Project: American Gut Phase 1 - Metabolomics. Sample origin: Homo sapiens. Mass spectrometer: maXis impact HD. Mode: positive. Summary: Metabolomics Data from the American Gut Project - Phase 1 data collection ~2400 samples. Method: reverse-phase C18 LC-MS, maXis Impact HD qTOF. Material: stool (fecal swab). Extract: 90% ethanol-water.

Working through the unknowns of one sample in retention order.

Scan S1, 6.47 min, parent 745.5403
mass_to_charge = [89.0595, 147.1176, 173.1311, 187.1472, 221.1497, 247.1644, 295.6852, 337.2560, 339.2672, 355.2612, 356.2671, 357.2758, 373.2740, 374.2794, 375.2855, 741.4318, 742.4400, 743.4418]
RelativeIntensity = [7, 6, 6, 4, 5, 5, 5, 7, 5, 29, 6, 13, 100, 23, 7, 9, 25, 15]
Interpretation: Tentative composition C48H73O6+.
Annotated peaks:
- m/z 373.2740 C24H37O3+
- m/z 355.2612 C24H35O2+
- m/z 339.2672 C24H35O+
- m/z 337.2560 C17H37O6+
- m/z 187.1472 C14H19+
- m/z 173.1311 C13H17+

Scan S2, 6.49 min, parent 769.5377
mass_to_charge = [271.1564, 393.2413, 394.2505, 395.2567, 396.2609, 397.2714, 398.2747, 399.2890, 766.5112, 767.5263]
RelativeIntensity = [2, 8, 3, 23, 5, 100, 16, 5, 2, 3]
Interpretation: Tentative composition C48H74NaO6+. This ion alone may not settle the call.
Annotated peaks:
- m/z 399.2890 C26H39O3+

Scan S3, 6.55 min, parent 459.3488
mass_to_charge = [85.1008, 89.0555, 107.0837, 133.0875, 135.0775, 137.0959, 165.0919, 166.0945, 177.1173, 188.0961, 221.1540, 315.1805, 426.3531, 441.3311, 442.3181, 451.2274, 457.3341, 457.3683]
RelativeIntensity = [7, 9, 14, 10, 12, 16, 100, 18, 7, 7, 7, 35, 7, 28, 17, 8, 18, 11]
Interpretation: Tentative composition C29H47O4+. A better scan would help confirm this.

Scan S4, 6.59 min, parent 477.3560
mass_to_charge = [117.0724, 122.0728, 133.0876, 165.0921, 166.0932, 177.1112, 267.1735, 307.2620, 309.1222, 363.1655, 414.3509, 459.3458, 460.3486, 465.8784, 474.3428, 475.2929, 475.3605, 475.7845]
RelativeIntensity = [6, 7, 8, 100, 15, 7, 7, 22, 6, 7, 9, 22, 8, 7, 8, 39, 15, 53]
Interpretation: Tentative composition C29H49O5+.

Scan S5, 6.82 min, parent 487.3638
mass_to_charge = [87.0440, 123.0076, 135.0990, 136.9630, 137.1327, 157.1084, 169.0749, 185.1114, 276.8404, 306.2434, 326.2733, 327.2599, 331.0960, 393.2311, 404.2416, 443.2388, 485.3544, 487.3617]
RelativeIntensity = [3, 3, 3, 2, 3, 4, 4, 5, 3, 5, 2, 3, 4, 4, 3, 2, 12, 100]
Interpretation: Small ions: 137.1327 C10H17+, 87.0440 C4H7O2+.

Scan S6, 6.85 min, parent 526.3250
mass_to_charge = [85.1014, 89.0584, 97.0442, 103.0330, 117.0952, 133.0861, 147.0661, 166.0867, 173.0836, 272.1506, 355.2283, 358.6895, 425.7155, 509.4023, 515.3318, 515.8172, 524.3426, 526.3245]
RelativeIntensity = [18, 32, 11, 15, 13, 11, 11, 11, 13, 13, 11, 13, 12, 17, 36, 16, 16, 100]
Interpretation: Small ions: 166.0867 C9H12NO2+, 85.1014 C6H13+.

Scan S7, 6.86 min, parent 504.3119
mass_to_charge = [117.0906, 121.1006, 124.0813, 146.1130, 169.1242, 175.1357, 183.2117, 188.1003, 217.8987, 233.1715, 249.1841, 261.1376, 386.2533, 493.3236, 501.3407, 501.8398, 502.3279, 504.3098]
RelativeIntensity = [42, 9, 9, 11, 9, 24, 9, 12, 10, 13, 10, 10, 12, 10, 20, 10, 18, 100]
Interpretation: Small ions: 121.1006 C9H13+.

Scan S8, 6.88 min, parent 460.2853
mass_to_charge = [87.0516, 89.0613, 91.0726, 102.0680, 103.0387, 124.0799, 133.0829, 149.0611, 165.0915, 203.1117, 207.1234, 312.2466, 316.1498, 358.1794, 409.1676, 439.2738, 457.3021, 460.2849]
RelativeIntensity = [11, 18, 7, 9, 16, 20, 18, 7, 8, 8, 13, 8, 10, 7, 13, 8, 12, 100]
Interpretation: Small ions: 165.0915 C10H13O2+, 103.0387 C4H7O3+.

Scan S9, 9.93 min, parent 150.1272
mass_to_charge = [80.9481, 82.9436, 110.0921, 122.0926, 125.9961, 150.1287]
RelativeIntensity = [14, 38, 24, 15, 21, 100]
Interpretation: Tentative composition C10H16N+.
